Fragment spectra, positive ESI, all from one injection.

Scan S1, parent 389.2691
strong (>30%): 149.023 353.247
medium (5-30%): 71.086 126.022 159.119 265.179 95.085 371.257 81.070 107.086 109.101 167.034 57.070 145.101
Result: C24H37O4+; most likely C24H36O4 as [M+H]+. No structure assigned. Observed at 185 s.
Assigned peaks: 57.070 C4H9+; 71.086 C5H11+; 81.070 C6H9+; 95.085 C7H11+; 107.086 C8H11+; 109.101 C8H13+; 145.101 C11H13+; 149.023 C8H5O3+; 167.034 C8H7O4+; 265.179 C16H25O3+ loss of C8H12O; 353.247 C24H33O2+ loss of 2 H2O; 371.257 C24H35O3+ loss of H2O

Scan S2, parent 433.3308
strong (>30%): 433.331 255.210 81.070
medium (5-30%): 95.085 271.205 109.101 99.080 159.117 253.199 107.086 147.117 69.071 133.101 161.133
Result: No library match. Formula: undetermined. Low-mass fragments fit 161.133 C12H17+, 159.117 C12H15+, 147.117 C11H15+, 133.101 C10H13+, 109.101 C8H13+, 107.086 C8H11+, 95.085 C7H11+, 81.070 C6H9+, 69.071 C5H9+. Observed at 182 s.

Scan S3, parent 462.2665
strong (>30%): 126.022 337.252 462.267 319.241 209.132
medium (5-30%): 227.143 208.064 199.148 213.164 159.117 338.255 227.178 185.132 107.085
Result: Tentative composition C26H40NO4S+. Observed at 184 s.
Assigned peaks: 107.085 C8H11+; 126.022 C2H8NO3S+; 159.117 C12H15+; 185.132 C14H17+; 199.148 C15H19+; 208.064 C7H14NO4S+; 209.132 C16H17+; 213.164 C16H21+; 227.143 C16H19O+; 227.178 C17H23+; 319.241 C24H31+ loss of C2H9NO4S; 337.252 C24H33O+ loss of C2H7NO3S; 462.267 C26H40NO4S+ (precursor)

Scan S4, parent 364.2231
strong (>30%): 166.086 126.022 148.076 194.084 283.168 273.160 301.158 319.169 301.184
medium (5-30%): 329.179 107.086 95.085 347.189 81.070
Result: Tentative composition C19H30N3O4+. This scan alone may not settle the call. Observed at 182 s.
Assigned peaks: 81.070 C6H9+; 95.085 C7H11+; 107.086 C8H11+; 148.076 C9H10NO+; 166.086 C9H12NO2+ loss of C10H18N2O2; 273.160 C16H21N2O2+ loss of C3H9NO2

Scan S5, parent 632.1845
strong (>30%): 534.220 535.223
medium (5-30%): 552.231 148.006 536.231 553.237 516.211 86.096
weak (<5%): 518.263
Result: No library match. Formula: undetermined. Neutral losses: SO3 to 552.231. Low-mass fragments fit 86.096 C5H12N+. Observed at 179 s.

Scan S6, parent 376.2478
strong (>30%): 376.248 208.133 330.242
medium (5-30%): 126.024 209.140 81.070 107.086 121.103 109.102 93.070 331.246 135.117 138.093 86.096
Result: C22H34NO4+; most likely C22H33NO4 as [M+H]+. No structure assigned. Observed at 184 s.
Structure candidates for C22H33NO4 [M+H]+, most likely first: CC1(C(=O)O)CCCC2(C)C1CCC1(C)C3=C(CCC12)CN(CCO)C3=O (in silico): 0.12; CC1(C(=O)O)CCCC2(C)C1CCC1(C)C3=C(CCC12)C(=O)N(CCO)C3 (in silico): 0.03; something else: 0.85
Assigned peaks: 81.070 C6H9+; 86.096 C5H12N+; 93.070 C7H9+; 107.086 C8H11+; 109.102 C8H13+; 135.117 C10H15+; 208.133 C12H18NO2+ loss of C10H16O2; 330.242 C21H32NO2+ loss of CH2O2; 376.248 C22H34NO4+ (precursor)

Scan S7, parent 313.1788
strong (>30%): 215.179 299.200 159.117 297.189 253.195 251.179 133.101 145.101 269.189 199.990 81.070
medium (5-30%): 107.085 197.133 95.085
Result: Tentative composition C20H25O3+. Observed at 180 s.
Assigned peaks: 81.070 C6H9+; 95.085 C7H11+; 107.085 C8H11+; 133.101 C10H13+ loss of C10H12O3; 145.101 C11H13+ loss of C9H12O3; 159.117 C12H15+ loss of C8H10O3; 197.133 C15H17+ loss of C5H8O3; 215.179 C16H23+ loss of C4H2O3; 251.179 C19H23+ loss of CH2O3; 269.189 C19H25O+ loss of CO2

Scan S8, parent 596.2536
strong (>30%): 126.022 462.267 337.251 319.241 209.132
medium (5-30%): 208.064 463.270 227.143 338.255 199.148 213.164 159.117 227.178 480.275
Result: [M+H]+ of C26H45NO10S2; a weak lead is 3-Sulfocholyltaurine, CC(CCC(=O)NCCS(=O)(=O)O)C1CCC2C3C(O)CC4CC(OS(=O)(=O)O)CCC4(C)C3CC(O)C12C or something close to it. Class: Steroids and steroid derivatives. Observed at 184 s.
Structure candidates for C26H45NO10S2 [M+H]+, most likely first: 3-Sulfocholyltaurine, CC(CCC(=O)NCCS(=O)(=O)O)C1CCC2C3C(O)CC4CC(OS(=O)(=O)O)CCC4(C)C3CC(O)C12C: 0.40; CC(CCC(=O)NCCS(=O)(=O)O)C1CCC2C3C(OS(=O)(=O)O)CC4CC(O)CCC4(C)C3CC(O)C12C: 0.13; CC(CCC(=O)NCCS(=O)(=O)O)C1CCC2C3C(OS(=O)(=O)O)C(O)C4CC(O)CCC4(C)C3CCC12C: 0.06; something else: 0.41
Assigned peaks: 126.022 C2H8NO3S+; 159.117 C12H15+; 199.148 C15H19+; 208.064 C7H14NO4S+; 209.132 C16H17+; 213.164 C16H21+; 227.143 C16H19O+; 227.178 C17H23+; 319.241 C24H31+; 337.251 C24H33O+

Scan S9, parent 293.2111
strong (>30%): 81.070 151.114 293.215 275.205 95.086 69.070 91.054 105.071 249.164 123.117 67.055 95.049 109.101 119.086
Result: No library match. Formula: undetermined. Low-mass fragments fit 123.117 C9H15+, 119.086 C9H11+, 109.101 C8H13+, 105.071 C8H9+, 95.086 C7H11+, 91.054 C7H7+, 81.070 C6H9+, 69.070 C5H9+, 67.055 C5H7+. Possible markers: 91.054 (benzyl or tropylium). Observed at 179 s.

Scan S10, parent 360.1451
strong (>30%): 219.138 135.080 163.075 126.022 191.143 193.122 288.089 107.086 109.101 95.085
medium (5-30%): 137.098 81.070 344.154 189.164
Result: Tentative composition C16H26NO6S+. This scan alone may not settle the call. Observed at 180 s.
Structure candidates for C16H25NO6S [M+H]+, most likely first: COc1cc(CCCCCCC(=O)NCCS(=O)(=O)O)ccc1O (in silico): 0.12; something else: 0.88
Assigned peaks: 81.070 C6H9+; 95.085 C7H11+; 107.086 C8H11+; 109.101 C8H13+; 126.022 C2H8NO3S+; 135.080 C9H11O+; 163.075 C10H11O2+ loss of C6H15NO4S; 189.164 C14H21+ loss of C2H5NO6S; 191.143 C13H19O+ loss of C3H7NO5S; 193.122 C12H17O2+ loss of C4H9NO4S; 219.138 C14H19O2+ loss of C2H7NO4S; 288.089 C12H18NO5S+ loss of C4H8O

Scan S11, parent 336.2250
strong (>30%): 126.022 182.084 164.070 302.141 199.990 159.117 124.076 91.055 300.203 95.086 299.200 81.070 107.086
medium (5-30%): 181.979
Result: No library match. Formula: undetermined. Neutral losses: 2 H2O to 300.203. Low-mass fragments fit 107.086 C8H11+, 95.086 C7H11+, 91.055 C7H7+, 81.070 C6H9+. Possible markers: 91.055 (benzyl or tropylium). Observed at 180 s.

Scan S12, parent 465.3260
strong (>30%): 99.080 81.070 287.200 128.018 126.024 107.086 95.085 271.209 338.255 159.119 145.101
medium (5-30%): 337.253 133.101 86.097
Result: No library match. Formula: undetermined. Low-mass fragments fit 145.101 C11H13+, 133.101 C10H13+, 107.086 C8H11+, 95.085 C7H11+, 86.097 C5H12N+, 81.070 C6H9+. Possible markers: 86.097 (leucine or isoleucine immonium). Observed at 186 s.

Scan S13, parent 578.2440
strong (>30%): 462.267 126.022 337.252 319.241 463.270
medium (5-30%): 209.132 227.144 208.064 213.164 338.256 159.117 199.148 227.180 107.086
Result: [M+H-H2O]+ of C26H45NO10S2; a weak lead is 3-Sulfocholyltaurine, CC(CCC(=O)NCCS(=O)(=O)O)C1CCC2C3C(O)CC4CC(OS(=O)(=O)O)CCC4(C)C3CC(O)C12C or something close to it. Observed at 185 s.
Structure candidates, most likely first: 3-Sulfocholyltaurine, CC(CCC(=O)NCCS(=O)(=O)O)C1CCC2C3C(O)CC4CC(OS(=O)(=O)O)CCC4(C)C3CC(O)C12C as [M+H-H2O]+: 0.20; CC(CCC(=O)NCCS(=O)(=O)O)C1CCC2C3C(OS(=O)(=O)O)CC4CC(O)CCC4(C)C3CC(O)C12C as [M+H-H2O]+: 0.07; CC(CCC(=O)NCCS(=O)(=O)O)C1CCC2C3C(O)C=C4CC(OS(=O)(=O)O)CCC4(C)C3CCC12C as [M+H]+: 0.06; something else: 0.67
Assigned peaks: 107.086 C8H11+; 126.022 C2H8NO3S+; 159.117 C12H15+; 199.148 C15H19+; 208.064 C7H14NO4S+; 209.132 C16H17+; 213.164 C16H21+; 227.144 C16H19O+; 227.180 C17H23+; 319.241 C24H31+; 337.252 C24H33O+

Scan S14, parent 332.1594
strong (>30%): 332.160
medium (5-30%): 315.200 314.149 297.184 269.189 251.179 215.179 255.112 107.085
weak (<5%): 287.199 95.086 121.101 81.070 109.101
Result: C17H22N3O4+; most likely C17H21N3O4 as [M+H]+. No structure assigned. This scan alone may not settle the call. Observed at 181 s.
Structure candidates for C17H18N2O4 [M+NH4]+, most likely first: DMCM, CCc1c(C(=O)OC)ncc2[nH]c3cc(OC)c(OC)cc3c12: 0.15; something else: 0.85
Assigned peaks: 81.070 C6H9+; 95.086 C7H11+; 107.085 C8H11+; 109.101 C8H13+; 121.101 C9H13+; 255.112 C15H15N2O2+ loss of C2H7NO2; 314.149 C17H20N3O3+ loss of H2O; 332.160 C17H22N3O4+ (precursor)

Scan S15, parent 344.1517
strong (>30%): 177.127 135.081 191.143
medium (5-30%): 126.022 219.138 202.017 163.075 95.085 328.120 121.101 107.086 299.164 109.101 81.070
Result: C16H26NO5S+; most likely C16H25NO5S as [M+H]+. No structure assigned. Observed at 186 s.
Assigned peaks: 81.070 C6H9+; 95.085 C7H11+; 107.086 C8H11+; 109.101 C8H13+; 121.101 C9H13+; 126.022 C2H8NO3S+; 135.081 C9H11O+; 163.075 C10H11O2+ loss of C6H15NO3S; 177.127 C12H17O+ loss of C4H9NO4S; 191.143 C13H19O+ loss of C3H7NO4S; 202.017 C7H8NO4S+ loss of C9H18O; 219.138 C14H19O2+ loss of C2H7NO3S; 328.120 C15H22NO5S+ loss of CH4

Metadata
Source: Mus musculus
Instrument: Q-Exactive
Preparation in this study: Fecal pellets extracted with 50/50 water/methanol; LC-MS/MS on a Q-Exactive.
Medium: high-fat diet
Treatment: room air control
Setting: On counter
Dose: 8 weeks
Extract: 50/50 water/methanol
Material: feces
Time: collection 6
Latitude and longitude as deposited: 32.84 N, 117.26 W
Genotype: LDLR knockout
Cage: 4
Data set: Mouse Fecal Metabolites
Keywords: Mouse, Fecal, Feces
